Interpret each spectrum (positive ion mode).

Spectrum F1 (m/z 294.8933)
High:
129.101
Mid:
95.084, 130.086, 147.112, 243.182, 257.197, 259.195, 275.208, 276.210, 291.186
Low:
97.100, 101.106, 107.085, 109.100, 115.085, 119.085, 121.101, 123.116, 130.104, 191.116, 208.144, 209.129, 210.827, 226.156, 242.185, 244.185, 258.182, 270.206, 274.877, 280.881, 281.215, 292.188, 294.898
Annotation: No confident formula. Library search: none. It comes off at 6.9 min.

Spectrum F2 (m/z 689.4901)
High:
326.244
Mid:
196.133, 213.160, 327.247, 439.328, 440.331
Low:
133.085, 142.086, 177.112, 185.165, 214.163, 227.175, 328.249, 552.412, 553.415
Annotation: Fragments: 196.133 C11H18NO2+, 185.165 C10H21N2O+, 142.086 C7H12NO2+. Likely formula C37H64N6O6 ([M+H]+, ion C37H65N6O6+). Confidence 0.71. It comes off at 6.9 min.
Structure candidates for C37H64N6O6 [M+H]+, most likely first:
- CNC(C(=O)NC(C(=O)N(C)C(C(=O)N(C)C(C(=O)N(C)C(C(=O)NCCc1ccc(O)cc1)C(C)C)C(C)C)C(C)C)C(C)C)C(C)C, p=0.08
- CNC(C(=O)NC(C(=O)N(C)C(C(=O)N(C)C(C(=O)N(C)C(C(=O)NCC(O)c1ccccc1)C(C)C)C(C)C)C(C)C)C(C)C)C(C)C, p=0.07
- CNC(C(=O)NC(C(=O)N(C)C(C(=O)N(C)C(C(=O)N(C)C(C(=O)NCCc1ccccc1O)C(C)C)C(C)C)C(C)C)C(C)C)C(C)C (in silico), p=0.05
- CNC(C(=O)NC(C(=O)N(C)C(C(=O)N(C)C(C(=O)N(C)C(C(=O)NCCc1cccc(O)c1)C(C)C)C(C)C)C(C)C)C(C)C)C(C)C (in silico), p=0.03
- other, p=0.77

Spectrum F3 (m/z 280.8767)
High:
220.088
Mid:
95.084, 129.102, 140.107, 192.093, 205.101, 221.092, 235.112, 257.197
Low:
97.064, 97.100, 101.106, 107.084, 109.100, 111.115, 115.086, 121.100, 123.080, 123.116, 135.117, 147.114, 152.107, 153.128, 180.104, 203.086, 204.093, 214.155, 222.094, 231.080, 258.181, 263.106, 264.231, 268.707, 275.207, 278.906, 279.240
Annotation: No confident formula. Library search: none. It comes off at 6.9 min.

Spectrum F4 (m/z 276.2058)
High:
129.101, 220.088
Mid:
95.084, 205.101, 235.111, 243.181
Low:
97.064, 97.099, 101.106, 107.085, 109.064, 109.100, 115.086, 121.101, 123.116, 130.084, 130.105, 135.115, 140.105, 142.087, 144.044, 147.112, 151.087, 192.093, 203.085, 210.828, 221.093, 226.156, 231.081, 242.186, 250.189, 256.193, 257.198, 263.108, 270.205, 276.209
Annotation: Low-mass fragments fit 115.086 C5H11N2O+, 101.106 C5H13N2+. No confident formula. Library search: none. It comes off at 6.9 min.

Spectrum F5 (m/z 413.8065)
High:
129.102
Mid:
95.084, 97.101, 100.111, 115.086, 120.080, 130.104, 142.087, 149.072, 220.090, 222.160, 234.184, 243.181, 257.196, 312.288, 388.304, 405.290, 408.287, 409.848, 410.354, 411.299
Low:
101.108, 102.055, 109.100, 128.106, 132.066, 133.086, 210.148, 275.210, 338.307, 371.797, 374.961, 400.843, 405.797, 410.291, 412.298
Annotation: Low-mass fragments fit 115.086 C5H11N2O+, 102.055 C4H8NO2+, 101.108 C5H13N2+, 100.111 C6H14N+, 97.101 C7H13+. No confident formula. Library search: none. It comes off at 7.0 min.

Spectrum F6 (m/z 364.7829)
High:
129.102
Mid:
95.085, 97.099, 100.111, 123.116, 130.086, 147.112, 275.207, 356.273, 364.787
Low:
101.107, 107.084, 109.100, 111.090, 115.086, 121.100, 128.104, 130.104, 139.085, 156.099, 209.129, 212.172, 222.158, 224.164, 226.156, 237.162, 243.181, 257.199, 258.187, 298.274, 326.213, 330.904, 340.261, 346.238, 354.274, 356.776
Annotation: Low-mass fragments fit 115.086 C5H11N2O+, 101.107 C5H13N2+, 100.111 C6H14N+, 97.099 C7H13+. No confident formula. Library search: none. It comes off at 7.0 min.

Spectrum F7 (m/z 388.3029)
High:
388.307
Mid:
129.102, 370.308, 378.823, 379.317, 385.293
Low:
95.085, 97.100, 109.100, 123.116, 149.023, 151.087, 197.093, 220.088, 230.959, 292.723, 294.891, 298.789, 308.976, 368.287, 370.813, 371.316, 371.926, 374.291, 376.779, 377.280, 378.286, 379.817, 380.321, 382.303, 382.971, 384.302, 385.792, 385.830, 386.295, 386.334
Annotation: Low-mass fragments fit 97.100 C7H13+. No confident formula. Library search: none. It comes off at 7.0 min.

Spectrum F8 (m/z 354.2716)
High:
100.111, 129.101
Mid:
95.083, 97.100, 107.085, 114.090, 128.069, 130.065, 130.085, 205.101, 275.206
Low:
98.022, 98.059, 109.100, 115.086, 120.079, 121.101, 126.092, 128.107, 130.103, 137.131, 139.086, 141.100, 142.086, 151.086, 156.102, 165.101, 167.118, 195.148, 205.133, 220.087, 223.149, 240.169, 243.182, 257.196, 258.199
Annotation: Low-mass fragments fit 115.086 C5H11N2O+, 100.111 C6H14N+, 97.100 C7H13+. Tentative formulas, best first: C19H36N3O3+ 0.16. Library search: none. It comes off at 7.1 min.

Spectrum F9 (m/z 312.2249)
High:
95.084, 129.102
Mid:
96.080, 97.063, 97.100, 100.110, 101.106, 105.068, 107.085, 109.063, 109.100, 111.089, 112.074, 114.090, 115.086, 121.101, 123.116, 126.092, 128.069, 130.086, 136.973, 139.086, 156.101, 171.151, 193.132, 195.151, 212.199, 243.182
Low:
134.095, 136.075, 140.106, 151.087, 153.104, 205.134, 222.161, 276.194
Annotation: Low-mass fragments fit 115.086 C5H11N2O+, 101.106 C5H13N2+, 100.110 C6H14N+, 97.100 C7H13+. Tentative formulas, best first: C16H30N3O3+ 0.23. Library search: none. It comes off at 7.1 min.

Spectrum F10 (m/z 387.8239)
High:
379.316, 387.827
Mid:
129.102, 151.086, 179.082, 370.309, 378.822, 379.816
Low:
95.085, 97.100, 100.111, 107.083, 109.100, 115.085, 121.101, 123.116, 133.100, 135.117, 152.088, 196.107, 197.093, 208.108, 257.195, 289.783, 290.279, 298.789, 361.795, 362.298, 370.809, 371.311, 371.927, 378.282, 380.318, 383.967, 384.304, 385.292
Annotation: Low-mass fragments fit 100.111 C6H14N+, 97.100 C7H13+. No confident formula. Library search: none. It comes off at 7.1 min.

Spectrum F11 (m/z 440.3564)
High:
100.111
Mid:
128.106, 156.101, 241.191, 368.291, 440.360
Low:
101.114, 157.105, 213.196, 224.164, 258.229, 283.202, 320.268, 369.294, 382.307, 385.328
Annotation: Low-mass fragments fit 100.111 C6H14N+. No confident formula. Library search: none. It comes off at 7.2 min.

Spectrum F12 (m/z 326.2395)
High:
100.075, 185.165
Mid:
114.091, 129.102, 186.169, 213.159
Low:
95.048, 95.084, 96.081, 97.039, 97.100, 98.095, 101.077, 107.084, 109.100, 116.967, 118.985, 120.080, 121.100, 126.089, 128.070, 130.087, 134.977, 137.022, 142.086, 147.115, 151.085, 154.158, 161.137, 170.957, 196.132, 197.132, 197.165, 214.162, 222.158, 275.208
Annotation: Tentative composition C17H32N3O3+. May be an in-source fragment. Confidence 0.89. It comes off at 7.2 min.

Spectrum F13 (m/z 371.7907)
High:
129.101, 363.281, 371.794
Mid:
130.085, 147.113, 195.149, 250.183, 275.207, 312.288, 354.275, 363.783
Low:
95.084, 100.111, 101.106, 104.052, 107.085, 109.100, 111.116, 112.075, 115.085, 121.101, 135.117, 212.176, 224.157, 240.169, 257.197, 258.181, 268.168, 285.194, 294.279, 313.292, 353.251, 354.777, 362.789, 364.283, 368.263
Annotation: Low-mass fragments fit 121.101 C9H13+, 111.116 C8H15+, 101.106 C5H13N2+, 100.111 C6H14N+. No confident formula. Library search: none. It comes off at 7.2 min.

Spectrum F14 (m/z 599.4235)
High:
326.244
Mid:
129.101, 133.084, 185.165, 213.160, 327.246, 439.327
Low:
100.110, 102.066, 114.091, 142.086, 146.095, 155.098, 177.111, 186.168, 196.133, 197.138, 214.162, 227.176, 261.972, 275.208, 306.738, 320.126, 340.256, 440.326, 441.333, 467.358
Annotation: Assigned ions: 213.160 C11H21N2O2+, 185.165 C10H21N2O+. Tentatively Rhabdopeptide I, CNC(C(=O)NC(C(=O)N(C)C(C(=O)N(C)C(C(=O)NCCc1c[nH]c2ccccc12)C(C)C)C(C)C)C(C)C)C(C)C or a related isomer (C33H54N6O4, [M+H]+). Class: Carboxylic acids and derivatives. Confidence 0.51. It comes off at 7.2 min.
Structure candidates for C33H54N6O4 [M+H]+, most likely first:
- Rhabdopeptide I, CNC(C(=O)NC(C(=O)N(C)C(C(=O)N(C)C(C(=O)NCCc1c[nH]c2ccccc12)C(C)C)C(C)C)C(C)C)C(C)C, p=0.51
- CC(C)C(N)C(=O)N(C)C(C(=O)N(C)C(C(=O)N(C)C(C(=O)NCCc1c[nH]c2ccccc12)C(C)C)C(C)C)C(C)C (in silico), p=0.03
- other, p=0.46

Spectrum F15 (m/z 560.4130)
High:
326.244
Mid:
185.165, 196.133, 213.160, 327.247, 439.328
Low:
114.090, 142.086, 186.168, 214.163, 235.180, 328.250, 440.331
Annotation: Assigned ions: 213.160 C11H21N2O2+, 196.133 C11H18NO2+, 185.165 C10H21N2O+. Tentatively CNC(C(=O)NC(C(=O)N(C)C(C(=O)N(C)C(C(=O)NCCc1ccccc1)C(C)C)C(C)C)C(C)C)C(C)C or a related isomer (C31H53N5O4, [M+H]+). Class: Carboxylic acids and derivatives. Confidence 0.55. It comes off at 7.2 min.
Structure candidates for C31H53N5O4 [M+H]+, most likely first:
- CNC(C(=O)NC(C(=O)N(C)C(C(=O)N(C)C(C(=O)NCCc1ccccc1)C(C)C)C(C)C)C(C)C)C(C)C, p=0.55
- CC(C)C(N)C(=O)N(C)C(C(=O)N(C)C(C(=O)N(C)C(C(=O)NCCc1ccccc1)C(C)C)C(C)C)C(C)C (in silico), p=0.04
- other, p=0.41

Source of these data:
Sample origin: Photorhabdus or Xenorhabdus
MS platform: impact
Preparation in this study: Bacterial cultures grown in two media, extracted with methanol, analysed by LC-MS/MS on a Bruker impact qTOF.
Material: bacterial culture extract
Method: Bruker impact qTOF LC-MS/MS
Extract: methanol
Study: PhotoXeno Thai screen
Repository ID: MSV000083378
